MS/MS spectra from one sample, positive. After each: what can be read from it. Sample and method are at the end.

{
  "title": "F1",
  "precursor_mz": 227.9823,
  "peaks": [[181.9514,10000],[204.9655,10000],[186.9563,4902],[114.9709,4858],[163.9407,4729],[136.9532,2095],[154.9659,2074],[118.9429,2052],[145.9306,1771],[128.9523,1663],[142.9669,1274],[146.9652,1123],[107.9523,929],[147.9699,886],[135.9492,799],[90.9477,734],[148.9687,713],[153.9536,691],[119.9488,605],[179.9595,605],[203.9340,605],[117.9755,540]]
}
Likely inorganic or metal-containing ion. RT 11.2 min.

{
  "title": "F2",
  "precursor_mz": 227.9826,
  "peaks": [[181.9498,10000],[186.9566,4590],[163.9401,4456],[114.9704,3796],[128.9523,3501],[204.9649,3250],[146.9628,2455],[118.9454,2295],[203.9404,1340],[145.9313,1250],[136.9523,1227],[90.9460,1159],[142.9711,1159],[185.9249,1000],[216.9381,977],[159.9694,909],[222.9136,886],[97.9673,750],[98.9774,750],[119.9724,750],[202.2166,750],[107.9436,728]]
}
Likely inorganic or metal-containing ion. RT 11.2 min.

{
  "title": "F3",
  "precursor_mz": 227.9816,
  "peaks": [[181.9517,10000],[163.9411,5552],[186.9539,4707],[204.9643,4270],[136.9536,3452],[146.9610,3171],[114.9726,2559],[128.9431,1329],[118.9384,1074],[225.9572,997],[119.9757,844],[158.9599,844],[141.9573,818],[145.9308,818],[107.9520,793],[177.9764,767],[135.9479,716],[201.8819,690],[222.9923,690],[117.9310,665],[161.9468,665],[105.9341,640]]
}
Likely inorganic or metal-containing ion. RT 11.2 min.

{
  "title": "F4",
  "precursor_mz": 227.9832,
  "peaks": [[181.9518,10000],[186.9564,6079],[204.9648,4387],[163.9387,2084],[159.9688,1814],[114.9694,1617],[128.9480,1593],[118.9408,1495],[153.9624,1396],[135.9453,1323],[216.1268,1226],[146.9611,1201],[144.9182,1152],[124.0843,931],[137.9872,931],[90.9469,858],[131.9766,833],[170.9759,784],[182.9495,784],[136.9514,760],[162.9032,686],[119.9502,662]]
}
Likely inorganic or metal-containing ion. RT 11.2 min.

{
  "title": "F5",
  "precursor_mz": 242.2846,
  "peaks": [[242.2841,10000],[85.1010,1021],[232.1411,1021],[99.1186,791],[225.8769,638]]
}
Composition C16H36N+; not identified further. RT 11.9 min.

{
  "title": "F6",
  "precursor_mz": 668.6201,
  "peaks": [[650.6048,10000,"C41H80NO4+ (loss of H2O)"],[668.6181,7734,"C41H82NO5+ precursor"],[280.2598,3645],[651.6036,3267],[632.5905,2229],[262.2535,2181,"C18H32N+"],[298.2743,1356,"C18H36NO2+"],[311.2928,1285,"C20H39O2+"],[614.5787,979],[233.1864,873],[110.1009,849],[633.6120,837],[133.1027,802],[283.2665,755],[652.6179,720],[91.0530,707],[251.2548,707],[250.2413,696],[412.3727,684],[163.1528,672],[147.1157,554,"C11H15+"],[263.2578,531]]
}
A weak lead: Cer 41:1;O4, C41H81NO5, [M+H]+. RT 12.0 min.

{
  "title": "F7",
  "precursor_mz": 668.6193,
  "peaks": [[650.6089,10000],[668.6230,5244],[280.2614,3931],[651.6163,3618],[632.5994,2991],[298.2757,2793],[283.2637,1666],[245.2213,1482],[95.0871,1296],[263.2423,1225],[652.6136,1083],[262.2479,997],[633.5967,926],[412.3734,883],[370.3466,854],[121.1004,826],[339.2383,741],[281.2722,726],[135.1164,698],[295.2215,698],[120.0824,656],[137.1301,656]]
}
Mass differences fit H2O to 650.6089, 2 H2O to 632.5994. By mass alone: 135.1164 C10H15+, 121.1004 C9H13+. RT 12.0 min.

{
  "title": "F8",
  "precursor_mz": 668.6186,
  "peaks": [[650.6088,10000,"C41H80NO4+ (loss of H2O)"],[668.6183,7773,"C41H82NO5+ precursor"],[651.6118,6772],[262.2520,5273,"C18H32N+"],[280.2627,4607,"C18H34NO+"],[281.2684,3425],[632.5988,2500,"C41H78NO3+ (loss of 2 H2O)"],[652.6136,2461],[121.1018,1456,"C9H13+"],[283.2581,1456],[316.2888,1456],[144.0408,984],[647.8417,906],[634.6032,886],[93.0719,847],[412.3747,847],[633.6078,827],[79.0508,807],[109.0921,748],[202.9054,748],[287.2298,709],[308.2637,709]]
}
Probably Cer 41:1;O4, C41H81NO5, as [M+H]+. RT 12.0 min.

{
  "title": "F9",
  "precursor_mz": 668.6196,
  "peaks": [[650.6073,10000,"C41H80NO4+ (loss of H2O)"],[651.6138,5859],[668.6151,5210,"C41H82NO5+ precursor"],[280.2619,3176,"C18H34NO+"],[83.0852,1765,"C6H11+"],[95.0848,1676,"C7H11+"],[298.2674,1588],[263.2528,1454],[262.2503,1365],[632.5891,1365],[283.2613,1068,"C18H35O2+"],[284.2621,1053],[133.1047,1009],[255.2338,964],[311.2932,950,"C20H39O2+"],[81.0710,816],[299.2799,801],[258.1317,786],[175.1402,712],[442.3971,682],[97.1056,653],[108.0836,638]]
}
Probably Cer 41:1;O4, C41H81NO5, as [M+H]+. RT 12.0 min.

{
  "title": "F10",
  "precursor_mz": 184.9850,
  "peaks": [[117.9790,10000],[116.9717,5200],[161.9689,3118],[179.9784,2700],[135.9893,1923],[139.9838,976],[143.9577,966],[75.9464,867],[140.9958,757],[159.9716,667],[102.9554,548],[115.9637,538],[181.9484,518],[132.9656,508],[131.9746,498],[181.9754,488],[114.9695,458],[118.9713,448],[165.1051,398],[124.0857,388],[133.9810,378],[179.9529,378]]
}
Likely inorganic or metal-containing ion. RT 12.7 min.

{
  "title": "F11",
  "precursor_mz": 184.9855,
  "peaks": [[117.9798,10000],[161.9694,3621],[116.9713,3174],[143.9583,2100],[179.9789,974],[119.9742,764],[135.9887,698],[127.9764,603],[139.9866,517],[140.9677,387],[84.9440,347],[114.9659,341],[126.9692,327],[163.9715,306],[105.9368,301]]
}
Likely inorganic or metal-containing ion. RT 12.7 min.

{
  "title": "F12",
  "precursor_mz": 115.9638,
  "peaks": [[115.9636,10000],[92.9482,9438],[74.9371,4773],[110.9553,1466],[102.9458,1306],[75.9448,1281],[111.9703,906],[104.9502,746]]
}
Likely inorganic or metal-containing ion. RT 12.7 min.

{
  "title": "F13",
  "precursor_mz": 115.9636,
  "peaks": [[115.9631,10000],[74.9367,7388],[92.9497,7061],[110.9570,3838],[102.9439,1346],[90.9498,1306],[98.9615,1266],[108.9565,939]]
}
Likely inorganic or metal-containing ion. RT 12.7 min.

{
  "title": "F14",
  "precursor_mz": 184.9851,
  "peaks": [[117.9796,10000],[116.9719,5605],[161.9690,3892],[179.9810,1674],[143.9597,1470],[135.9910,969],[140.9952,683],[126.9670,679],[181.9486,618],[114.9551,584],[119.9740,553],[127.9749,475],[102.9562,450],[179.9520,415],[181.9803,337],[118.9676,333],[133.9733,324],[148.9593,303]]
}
Likely inorganic or metal-containing ion. RT 12.7 min.

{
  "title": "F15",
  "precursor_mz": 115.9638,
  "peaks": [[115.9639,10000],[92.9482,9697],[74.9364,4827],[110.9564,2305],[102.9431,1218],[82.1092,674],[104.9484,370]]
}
Likely inorganic or metal-containing ion. RT 12.8 min.

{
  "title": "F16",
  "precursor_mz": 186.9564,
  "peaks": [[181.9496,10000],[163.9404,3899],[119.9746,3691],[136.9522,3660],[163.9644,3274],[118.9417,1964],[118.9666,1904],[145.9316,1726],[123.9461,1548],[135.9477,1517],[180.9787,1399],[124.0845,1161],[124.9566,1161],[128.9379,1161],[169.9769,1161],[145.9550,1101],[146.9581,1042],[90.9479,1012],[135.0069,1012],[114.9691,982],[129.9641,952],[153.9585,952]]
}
Likely inorganic or metal-containing ion. RT 12.8 min.

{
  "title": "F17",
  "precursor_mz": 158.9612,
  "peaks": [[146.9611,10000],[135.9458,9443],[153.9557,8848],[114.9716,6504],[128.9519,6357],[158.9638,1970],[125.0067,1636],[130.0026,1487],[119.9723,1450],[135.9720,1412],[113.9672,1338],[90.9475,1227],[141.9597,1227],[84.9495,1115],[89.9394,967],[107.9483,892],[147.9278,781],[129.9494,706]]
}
Likely inorganic or metal-containing ion. RT 12.8 min.

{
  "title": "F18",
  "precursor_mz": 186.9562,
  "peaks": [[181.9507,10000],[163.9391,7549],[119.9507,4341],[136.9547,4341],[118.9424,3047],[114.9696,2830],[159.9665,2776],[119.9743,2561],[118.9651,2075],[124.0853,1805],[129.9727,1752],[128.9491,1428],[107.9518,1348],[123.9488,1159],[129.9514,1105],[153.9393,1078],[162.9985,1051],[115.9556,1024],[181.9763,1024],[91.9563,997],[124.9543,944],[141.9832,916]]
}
Likely inorganic or metal-containing ion. RT 12.9 min.

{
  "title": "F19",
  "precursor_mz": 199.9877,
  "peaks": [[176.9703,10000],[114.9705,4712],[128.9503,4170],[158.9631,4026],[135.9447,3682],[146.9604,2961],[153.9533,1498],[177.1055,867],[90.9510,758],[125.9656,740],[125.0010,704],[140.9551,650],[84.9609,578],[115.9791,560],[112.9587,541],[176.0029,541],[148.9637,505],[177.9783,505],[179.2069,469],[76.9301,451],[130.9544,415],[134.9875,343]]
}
Likely inorganic or metal-containing ion. RT 12.9 min.

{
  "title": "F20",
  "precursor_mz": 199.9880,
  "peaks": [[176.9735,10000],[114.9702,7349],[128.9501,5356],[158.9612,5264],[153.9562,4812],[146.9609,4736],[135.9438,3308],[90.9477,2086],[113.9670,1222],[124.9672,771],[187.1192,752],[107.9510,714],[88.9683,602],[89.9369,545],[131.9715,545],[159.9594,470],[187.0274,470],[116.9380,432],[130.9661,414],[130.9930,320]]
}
Likely inorganic or metal-containing ion. RT 12.9 min.

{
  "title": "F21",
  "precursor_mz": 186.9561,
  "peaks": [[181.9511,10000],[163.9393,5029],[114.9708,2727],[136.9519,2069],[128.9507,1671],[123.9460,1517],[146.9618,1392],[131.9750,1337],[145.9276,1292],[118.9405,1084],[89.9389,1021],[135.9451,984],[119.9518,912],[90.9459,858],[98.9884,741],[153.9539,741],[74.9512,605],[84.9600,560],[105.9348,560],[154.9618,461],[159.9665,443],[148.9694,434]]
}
Likely inorganic or metal-containing ion. RT 12.9 min.

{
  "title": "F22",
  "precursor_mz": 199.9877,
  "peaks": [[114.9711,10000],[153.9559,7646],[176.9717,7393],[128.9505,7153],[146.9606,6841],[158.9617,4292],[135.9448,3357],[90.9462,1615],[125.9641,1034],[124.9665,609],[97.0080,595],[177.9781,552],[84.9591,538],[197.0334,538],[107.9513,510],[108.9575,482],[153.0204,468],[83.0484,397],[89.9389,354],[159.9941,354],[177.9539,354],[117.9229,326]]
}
Likely inorganic or metal-containing ion. RT 12.9 min.

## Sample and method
Organism: Homo sapiens
Acquired on: maXis
Study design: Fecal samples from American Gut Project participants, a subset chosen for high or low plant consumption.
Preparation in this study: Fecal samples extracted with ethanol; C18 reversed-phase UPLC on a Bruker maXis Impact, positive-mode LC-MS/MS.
Sample: material: feces; method: C18 RP-UPLC, Bruker maXis Impact, positive mode; extract: ethanol
Project: AGP high/low plant consumption subset
